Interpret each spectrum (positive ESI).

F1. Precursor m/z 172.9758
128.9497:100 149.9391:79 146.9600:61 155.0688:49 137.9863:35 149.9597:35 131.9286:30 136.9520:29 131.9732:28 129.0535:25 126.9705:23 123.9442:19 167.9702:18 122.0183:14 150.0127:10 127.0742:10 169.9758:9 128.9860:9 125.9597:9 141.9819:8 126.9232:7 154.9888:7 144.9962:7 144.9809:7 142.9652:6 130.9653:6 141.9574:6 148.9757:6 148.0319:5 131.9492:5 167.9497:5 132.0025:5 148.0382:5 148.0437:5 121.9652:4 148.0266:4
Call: Likely inorganic or metal-containing ion. Estimated probability 0.80. It comes off at 49 s.

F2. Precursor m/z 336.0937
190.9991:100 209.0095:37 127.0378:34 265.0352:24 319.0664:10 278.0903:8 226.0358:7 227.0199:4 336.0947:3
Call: [M+NH4]+ of C9H18O10S; a weak lead is O=S(=O)(O)CC1OC(OCC(O)CO)C(O)C(O)C1O or something close to it. Estimated probability 0.50. It comes off at 40 s.
Structure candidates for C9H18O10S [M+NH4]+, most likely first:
O=S(=O)(O)CC1OC(OCC(O)CO)C(O)C(O)C1O, p=0.39
O=S(=O)(O)CC1OC(OC(CO)CO)C(O)C(O)C1O, p=0.11
other, p=0.50
Peak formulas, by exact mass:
127.0378: C6H7O3+
190.9991: C6H7O5S+ (C3H15NO5 lost)
209.0095: C6H9O6S+ (C3H13NO4 lost)
226.0358: C6H12NO6S+ (C3H10O4 lost)
227.0199: C6H11O7S+ (C3H11NO3 lost)
265.0352: C9H13O7S+ (H9NO3 lost)
319.0664: C9H19O10S+ (NH3 lost)
336.0947: precursor

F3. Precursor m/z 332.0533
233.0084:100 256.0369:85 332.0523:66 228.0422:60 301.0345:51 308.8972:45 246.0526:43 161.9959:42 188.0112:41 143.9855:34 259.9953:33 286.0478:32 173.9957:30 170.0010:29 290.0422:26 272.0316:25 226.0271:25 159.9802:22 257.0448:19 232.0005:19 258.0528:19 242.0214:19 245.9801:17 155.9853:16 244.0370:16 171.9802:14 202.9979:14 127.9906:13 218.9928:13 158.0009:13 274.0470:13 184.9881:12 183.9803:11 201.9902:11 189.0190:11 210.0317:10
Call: Probably not a sample metabolite as such: iron adduct ion, FeC12H20O7+. Estimated probability 0.80. It comes off at 50 s.

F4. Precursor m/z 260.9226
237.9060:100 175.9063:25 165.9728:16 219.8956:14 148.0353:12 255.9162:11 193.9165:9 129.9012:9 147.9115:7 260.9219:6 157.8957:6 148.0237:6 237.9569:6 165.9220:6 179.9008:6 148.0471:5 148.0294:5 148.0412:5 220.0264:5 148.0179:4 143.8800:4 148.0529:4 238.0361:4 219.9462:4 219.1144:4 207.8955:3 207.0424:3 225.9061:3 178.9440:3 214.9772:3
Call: Likely inorganic or metal-containing ion. Estimated probability 0.80. It comes off at 34 s.

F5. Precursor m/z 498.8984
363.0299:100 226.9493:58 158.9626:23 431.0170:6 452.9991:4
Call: Likely inorganic or metal-containing ion. A better scan would help confirm this. Estimated probability 0.78. It comes off at 37 s.

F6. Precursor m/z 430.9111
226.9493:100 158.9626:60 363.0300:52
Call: Likely inorganic or metal-containing ion. Estimated probability 0.65. It comes off at 36 s.

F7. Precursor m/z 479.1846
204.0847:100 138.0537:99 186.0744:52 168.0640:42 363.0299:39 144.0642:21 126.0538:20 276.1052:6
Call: [M+H-H2O]+ of C19H32N2O13; probably (NAG)(NAM)-None, CC(=O)NC1C(OC2C(CO)OC(O)C(NC(C)=O)C2OC(C)C(=O)O)OC(CO)C(O)C1O or a near isomer. Class: Organooxygen compounds. Estimated probability 0.80. It comes off at 45 s.
Structure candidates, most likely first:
(NAG)(NAM)-None, CC(=O)NC1C(OC2C(CO)OC(O)C(NC(C)=O)C2OC(C)C(=O)O)OC(CO)C(O)C1O as [M+H-H2O]+, p=0.24
(NAG)(anNAM)-None, CC(=O)NC1C(OC2C3COC(O3)C(NC(C)=O)C2OC(C)C(=O)O)OC(CO)C(O)C1O as [M+H]+, p=0.07
beta-MurNAc-(1->4)-GlcpNAc, CC(=O)NC1C(O)OC(CO)C(OC2OC(CO)C(O)C(OC(C)C(=O)O)C2NC(C)=O)C1O as [M+H-H2O]+, p=0.07
CC(=O)NC1C(OC(=O)C(C)OC2C(O)C(CO)OC(O)C2NC(C)=O)OC(CO)C(O)C1O as [M+H-H2O]+, p=0.03
other, p=0.59
Peak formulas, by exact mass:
126.0538: C6H8NO2+
138.0537: C7H8NO2+
144.0642: C6H10NO3+
168.0640: C8H10NO3+
186.0744: C8H12NO4+
204.0847: C8H14NO5+
276.1052: C11H18NO7+

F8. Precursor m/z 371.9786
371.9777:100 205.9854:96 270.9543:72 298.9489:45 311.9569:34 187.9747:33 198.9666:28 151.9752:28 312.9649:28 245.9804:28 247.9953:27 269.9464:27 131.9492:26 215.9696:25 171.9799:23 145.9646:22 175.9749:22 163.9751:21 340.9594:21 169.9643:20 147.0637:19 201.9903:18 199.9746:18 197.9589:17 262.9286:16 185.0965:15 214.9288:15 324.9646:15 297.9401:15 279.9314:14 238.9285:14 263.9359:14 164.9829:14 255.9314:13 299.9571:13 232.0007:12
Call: Likely inorganic or metal-containing ion. Estimated probability 0.80. It comes off at 42 s.

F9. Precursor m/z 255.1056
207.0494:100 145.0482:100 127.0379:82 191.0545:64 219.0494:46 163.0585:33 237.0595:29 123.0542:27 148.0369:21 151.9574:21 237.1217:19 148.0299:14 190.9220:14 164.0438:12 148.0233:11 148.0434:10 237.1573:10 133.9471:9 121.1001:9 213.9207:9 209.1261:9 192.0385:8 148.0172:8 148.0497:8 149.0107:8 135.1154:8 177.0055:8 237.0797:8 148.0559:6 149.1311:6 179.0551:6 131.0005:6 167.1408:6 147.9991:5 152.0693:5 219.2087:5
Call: C9H19O8+; most likely C9H18O8 as [M+H]+. No structure assigned. It comes off at 40 s.

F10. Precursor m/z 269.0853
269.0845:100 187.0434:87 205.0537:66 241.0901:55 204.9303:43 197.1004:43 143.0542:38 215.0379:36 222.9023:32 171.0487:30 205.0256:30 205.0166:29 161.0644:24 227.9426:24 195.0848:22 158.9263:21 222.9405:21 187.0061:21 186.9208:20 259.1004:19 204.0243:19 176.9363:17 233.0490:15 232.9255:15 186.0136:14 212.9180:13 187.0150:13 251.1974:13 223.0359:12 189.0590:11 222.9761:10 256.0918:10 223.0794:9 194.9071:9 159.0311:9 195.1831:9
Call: Neutral losses: CO to 241.0901, CH2O2 to 223.0794, C2H2O3 to 195.0848. It comes off at 34 s.

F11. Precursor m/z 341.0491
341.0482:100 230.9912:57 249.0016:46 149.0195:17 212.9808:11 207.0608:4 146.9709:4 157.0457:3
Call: [M+Na]+ of C9H18O10S; a weak lead is O=S(=O)(O)CC1OC(OCC(O)CO)C(O)C(O)C1O or something close to it. Estimated probability 0.51. It comes off at 39 s.
Structure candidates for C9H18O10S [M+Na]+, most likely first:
O=S(=O)(O)CC1OC(OCC(O)CO)C(O)C(O)C1O, p=0.42
O=S(=O)(O)CC1OC(OC(CO)CO)C(O)C(O)C1O, p=0.31
other, p=0.27
Peak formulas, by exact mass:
146.9709: C2H4NaO4S+ (C7H14O6 lost)
157.0457: C5H10NaO4+ (C4H8O6S lost)
249.0016: C6H10NaO7S+ (C3H8O3 lost)
341.0482: precursor

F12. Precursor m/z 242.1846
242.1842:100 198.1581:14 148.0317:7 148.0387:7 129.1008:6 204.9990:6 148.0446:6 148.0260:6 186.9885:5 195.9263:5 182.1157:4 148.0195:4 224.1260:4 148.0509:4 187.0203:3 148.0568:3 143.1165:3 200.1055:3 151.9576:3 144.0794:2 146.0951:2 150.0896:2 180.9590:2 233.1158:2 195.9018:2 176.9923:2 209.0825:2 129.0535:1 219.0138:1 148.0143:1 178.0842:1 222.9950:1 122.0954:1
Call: By mass alone: 143.1165 C7H15N2O+, 129.1008 C6H13N2O+, 122.0954 C8H12N+. It comes off at 44 s.

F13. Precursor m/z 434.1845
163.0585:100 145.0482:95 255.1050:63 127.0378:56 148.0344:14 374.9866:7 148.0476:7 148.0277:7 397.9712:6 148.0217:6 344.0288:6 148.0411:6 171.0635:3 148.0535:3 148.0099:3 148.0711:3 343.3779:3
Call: By mass alone: 163.0585 C6H11O5+, 145.0482 C6H9O4+, 127.0378 C6H7O3+. Commonly read as 163.0585 (hexose oxonium), though other structures fit. It comes off at 42 s.

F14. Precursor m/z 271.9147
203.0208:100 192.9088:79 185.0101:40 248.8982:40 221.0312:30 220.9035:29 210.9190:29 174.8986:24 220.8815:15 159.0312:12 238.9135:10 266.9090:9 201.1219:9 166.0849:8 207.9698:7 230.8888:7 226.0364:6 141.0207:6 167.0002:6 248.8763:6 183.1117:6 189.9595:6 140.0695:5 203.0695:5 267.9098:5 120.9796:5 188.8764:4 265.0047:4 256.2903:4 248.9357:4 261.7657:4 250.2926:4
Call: Likely inorganic or metal-containing ion. Estimated probability 0.80. It comes off at 34 s.

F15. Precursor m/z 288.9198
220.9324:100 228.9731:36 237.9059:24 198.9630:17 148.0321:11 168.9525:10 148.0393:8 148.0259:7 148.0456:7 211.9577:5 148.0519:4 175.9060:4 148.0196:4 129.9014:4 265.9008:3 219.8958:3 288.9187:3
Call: Likely inorganic or metal-containing ion. Estimated probability 0.65. It comes off at 37 s.

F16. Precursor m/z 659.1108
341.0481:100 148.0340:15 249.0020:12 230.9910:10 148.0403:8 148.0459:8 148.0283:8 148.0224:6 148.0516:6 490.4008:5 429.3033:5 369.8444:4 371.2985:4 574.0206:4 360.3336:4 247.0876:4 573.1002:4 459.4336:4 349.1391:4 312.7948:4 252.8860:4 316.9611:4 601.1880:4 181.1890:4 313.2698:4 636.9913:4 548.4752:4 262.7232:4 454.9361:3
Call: Ion formula probably C18H36NaO20S2+. This ion alone may not settle the call. Estimated probability 0.54. It comes off at 46 s.

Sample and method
Acquired on: Orbitrap Fusion
Preparation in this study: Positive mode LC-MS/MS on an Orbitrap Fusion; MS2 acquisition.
This injection: method: positive mode, MS2, Orbitrap Fusion
Project: DOM Interlab-LCMS 2021 - lab20
Tags: Marine DOM, algal extracts, interlab study
